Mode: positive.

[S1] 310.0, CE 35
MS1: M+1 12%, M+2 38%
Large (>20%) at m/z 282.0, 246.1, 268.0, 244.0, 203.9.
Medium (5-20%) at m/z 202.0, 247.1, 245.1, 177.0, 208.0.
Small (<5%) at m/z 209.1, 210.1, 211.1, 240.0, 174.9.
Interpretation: Likely inorganic or metal-containing ion. This scan alone may not settle the call. tR 5.6 min.

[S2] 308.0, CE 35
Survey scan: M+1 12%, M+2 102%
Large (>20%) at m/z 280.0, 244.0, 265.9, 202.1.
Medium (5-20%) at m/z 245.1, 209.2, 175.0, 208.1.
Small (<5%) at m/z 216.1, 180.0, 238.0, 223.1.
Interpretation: Likely inorganic or metal-containing ion. This scan alone may not settle the call. tR 5.6 min.

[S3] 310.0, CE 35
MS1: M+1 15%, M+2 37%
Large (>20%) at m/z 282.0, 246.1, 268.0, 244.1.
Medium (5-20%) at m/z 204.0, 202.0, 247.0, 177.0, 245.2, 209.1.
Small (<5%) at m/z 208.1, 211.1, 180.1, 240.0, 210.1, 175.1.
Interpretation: Likely inorganic or metal-containing ion. This scan alone may not settle the call. tR 5.6 min.

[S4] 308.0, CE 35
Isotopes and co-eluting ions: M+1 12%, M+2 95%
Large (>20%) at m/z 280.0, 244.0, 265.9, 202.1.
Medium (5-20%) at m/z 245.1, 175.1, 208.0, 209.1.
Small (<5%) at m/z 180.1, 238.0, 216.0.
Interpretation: Likely inorganic or metal-containing ion. This scan alone may not settle the call. tR 5.6 min.

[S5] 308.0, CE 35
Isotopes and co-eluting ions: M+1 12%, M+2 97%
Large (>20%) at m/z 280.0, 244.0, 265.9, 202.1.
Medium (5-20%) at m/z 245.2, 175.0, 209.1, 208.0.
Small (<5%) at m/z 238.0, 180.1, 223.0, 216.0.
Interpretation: Likely inorganic or metal-containing ion. tR 5.7 min.

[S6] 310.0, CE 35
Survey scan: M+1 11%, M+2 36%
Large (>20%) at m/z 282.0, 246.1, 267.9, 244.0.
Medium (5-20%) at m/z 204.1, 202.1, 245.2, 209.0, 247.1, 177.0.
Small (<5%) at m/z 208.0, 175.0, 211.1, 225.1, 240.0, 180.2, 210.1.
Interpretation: Likely inorganic or metal-containing ion. This scan alone may not settle the call. tR 5.7 min.

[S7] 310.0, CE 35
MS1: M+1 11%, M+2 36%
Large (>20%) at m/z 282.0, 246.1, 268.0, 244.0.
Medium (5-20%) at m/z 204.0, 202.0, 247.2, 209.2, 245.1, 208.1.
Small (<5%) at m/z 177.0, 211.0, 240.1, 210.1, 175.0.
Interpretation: Likely inorganic or metal-containing ion. This scan alone may not settle the call. tR 5.6 min.

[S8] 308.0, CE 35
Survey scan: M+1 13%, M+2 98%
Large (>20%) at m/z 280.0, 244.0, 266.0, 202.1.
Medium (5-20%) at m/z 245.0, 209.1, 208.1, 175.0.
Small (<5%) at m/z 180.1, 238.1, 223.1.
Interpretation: Likely inorganic or metal-containing ion. This scan alone may not settle the call. tR 5.6 min.

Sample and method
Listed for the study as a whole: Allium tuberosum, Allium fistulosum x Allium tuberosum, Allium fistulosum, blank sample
Mass spectrometer: LTQ-FT (Thermo Fisher Scientific)
Run details: cultivar: Kinumidori; organism: Allium tuberosum; tissue: leaf
Study: Comaparaive metabolite analysis of three Allium species
